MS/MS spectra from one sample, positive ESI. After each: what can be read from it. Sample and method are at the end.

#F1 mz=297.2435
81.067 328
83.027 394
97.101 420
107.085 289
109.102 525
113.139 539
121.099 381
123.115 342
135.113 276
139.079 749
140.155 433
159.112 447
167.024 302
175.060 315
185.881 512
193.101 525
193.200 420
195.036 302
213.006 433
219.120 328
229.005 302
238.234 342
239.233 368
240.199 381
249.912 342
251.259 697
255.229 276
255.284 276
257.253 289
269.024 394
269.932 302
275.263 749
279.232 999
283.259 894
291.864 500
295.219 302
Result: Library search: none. Formula: undetermined. Precursor loses H2O to 279.232. Fragments with one fitting formula: 109.102 C8H13+, 107.085 C8H11+, 97.101 C7H13+. RT 8.8 min.

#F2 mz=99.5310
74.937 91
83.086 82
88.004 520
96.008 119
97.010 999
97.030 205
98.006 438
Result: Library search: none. Formula: undetermined. RT 12.3 min.

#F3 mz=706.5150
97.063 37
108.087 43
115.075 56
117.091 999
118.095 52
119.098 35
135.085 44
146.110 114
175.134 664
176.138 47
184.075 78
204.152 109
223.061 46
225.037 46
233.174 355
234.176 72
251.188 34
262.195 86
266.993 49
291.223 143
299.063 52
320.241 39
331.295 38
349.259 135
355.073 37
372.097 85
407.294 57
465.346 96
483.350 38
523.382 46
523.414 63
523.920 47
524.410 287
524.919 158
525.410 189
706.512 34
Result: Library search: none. Tentative formulas, best first: C41H73NO6P+ 0.22. RT 11.1 min.

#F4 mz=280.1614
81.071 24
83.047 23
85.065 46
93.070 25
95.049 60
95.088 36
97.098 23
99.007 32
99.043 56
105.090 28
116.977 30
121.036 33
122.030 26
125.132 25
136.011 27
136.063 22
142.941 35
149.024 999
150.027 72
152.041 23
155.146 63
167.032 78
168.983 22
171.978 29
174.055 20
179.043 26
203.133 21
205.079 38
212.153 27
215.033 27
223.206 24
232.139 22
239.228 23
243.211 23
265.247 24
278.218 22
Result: Tentative composition C16H23O4+. The selected precursor is its M+1 isotope peak. Confidence 0.73. RT 7.8 min.

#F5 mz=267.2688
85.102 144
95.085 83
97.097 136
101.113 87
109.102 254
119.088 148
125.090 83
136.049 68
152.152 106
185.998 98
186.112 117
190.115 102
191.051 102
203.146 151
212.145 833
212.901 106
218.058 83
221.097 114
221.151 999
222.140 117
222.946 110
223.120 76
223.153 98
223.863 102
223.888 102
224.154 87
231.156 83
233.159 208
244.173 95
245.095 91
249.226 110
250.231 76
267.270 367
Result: Tentative composition C18H35O+. Some main peaks are unassigned, so the spectrum may be mixed. RT 7.7 min.

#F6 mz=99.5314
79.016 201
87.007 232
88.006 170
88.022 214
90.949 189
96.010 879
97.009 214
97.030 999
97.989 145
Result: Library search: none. Formula: undetermined. RT 7.8 min.

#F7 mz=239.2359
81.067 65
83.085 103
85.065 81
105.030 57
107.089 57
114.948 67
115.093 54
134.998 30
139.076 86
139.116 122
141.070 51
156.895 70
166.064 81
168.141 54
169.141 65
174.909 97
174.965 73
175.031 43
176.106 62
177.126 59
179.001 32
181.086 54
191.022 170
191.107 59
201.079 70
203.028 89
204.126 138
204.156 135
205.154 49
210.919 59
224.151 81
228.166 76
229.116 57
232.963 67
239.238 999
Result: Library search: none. Formula: undetermined. Fragments with one fitting formula: 83.085 C6H11+. RT 8.5 min.

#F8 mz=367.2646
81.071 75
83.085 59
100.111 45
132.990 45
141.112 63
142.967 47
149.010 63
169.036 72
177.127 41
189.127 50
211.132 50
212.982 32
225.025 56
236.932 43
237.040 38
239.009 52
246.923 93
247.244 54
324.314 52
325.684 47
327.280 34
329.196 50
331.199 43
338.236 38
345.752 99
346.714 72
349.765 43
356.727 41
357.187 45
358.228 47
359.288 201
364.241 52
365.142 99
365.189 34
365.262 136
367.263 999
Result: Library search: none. Formula: undetermined. Fragments with one fitting formula: 83.085 C6H11+, 81.071 C6H9+. RT 8.5 min.

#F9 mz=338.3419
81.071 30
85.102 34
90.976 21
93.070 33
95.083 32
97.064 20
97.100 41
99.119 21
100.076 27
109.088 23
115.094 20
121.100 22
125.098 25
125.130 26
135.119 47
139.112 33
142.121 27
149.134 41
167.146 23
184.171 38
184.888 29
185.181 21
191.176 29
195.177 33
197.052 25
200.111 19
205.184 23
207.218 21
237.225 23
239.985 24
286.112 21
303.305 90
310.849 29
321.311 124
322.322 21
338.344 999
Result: Ion formula C22H44NO+; adduct and structure open. RT 11.2 min.

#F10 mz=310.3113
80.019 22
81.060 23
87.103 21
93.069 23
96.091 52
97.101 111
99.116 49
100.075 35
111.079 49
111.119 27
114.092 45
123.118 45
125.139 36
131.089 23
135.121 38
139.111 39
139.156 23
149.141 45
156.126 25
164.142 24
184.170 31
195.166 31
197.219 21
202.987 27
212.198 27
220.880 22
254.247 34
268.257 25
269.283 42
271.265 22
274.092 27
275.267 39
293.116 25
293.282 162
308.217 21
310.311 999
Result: Tentative composition C20H40NO+. RT 10.3 min.

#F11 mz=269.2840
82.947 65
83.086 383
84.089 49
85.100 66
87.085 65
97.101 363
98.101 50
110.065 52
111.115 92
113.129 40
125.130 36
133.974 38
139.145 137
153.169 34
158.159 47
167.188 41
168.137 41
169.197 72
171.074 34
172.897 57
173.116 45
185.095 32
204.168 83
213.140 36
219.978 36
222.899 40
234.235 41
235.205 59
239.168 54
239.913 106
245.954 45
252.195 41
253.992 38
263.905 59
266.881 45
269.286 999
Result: Ion formula C18H37O+; adduct and structure open. RT 11.6 min.

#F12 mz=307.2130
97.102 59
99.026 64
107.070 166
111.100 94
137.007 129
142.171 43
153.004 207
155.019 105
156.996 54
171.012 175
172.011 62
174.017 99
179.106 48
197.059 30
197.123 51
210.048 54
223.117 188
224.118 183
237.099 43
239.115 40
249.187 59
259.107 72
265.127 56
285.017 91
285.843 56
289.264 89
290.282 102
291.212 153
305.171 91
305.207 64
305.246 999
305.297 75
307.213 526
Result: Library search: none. Formula: undetermined. Fragments with one fitting formula: 107.070 C4H11O3+, 97.102 C7H13+. RT 8.4 min.

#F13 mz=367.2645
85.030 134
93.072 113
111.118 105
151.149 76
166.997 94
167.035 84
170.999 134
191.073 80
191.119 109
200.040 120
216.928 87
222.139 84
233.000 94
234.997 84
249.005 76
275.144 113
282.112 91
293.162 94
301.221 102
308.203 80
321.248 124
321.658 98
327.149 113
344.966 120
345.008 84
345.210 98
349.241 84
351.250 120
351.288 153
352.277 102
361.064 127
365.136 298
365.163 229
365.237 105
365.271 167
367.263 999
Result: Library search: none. Formula: undetermined. Fragments with one fitting formula: 151.149 C11H19+, 111.118 C8H15+, 85.030 C4H5O2+. RT 7.7 min.

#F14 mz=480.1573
115.075 61
164.996 54
166.944 57
167.056 72
180.978 63 C5H3F2O3S+
196.981 63
207.042 76
209.007 109
223.066 999 C14H8FN2+
224.067 241
225.044 767
226.045 82
227.022 54
261.055 82
266.891 57
266.994 100 C12H5F2O3S+
268.004 76 C12H5F3NOS+
280.291 57
281.056 113
283.024 93
285.956 69
297.085 380
298.077 133
299.061 608
300.063 221
301.065 85
312.740 56
327.264 85
355.068 169 C19H14FNO3S+•
371.099 248
372.104 59
373.094 63
375.070 59 C20H14F3O2S+
408.031 54
445.125 74
477.402 76
Result: Tentative composition C23H25F3N3O3S+. This ion alone may not settle the call. Confidence 0.80. RT 9.1 min.

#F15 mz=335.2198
98.108 74
121.062 105 C6H10NaO+
125.022 65 C4H6NaO3+
125.059 77 C7H9O2+
136.050 65
139.041 130
139.073 53 C6H12NaO2+
150.066 93
151.096 359 C6H15O4+
152.095 90
156.095 59
165.053 748 C7H10NaO3+
165.113 96 C7H17O4+
178.121 77
179.070 182
181.072 68
204.991 65
207.101 74
219.175 84 C15H23O+
227.065 65
243.071 68
273.112 87
276.879 93
283.268 68
287.194 96
291.226 68
293.026 74
304.126 77
311.191 56
316.080 87
317.265 62
317.310 59
319.283 71
333.195 87
333.246 167
335.221 999 C18H32NaO4+ (precursor)
Result: Tentative composition C18H32NaO4+. Confidence 0.51. RT 8.6 min.

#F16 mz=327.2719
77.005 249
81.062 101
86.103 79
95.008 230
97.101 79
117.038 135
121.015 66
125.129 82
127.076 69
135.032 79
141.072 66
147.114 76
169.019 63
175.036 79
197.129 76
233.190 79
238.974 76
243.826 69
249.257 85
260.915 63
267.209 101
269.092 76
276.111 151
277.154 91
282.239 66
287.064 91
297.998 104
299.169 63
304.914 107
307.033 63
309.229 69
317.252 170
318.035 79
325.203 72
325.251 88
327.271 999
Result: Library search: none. Formula: undetermined. Fragments with one fitting formula: 97.101 C7H13+. RT 8.9 min.

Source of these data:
Instrument: maXis
Run type: blank
Project: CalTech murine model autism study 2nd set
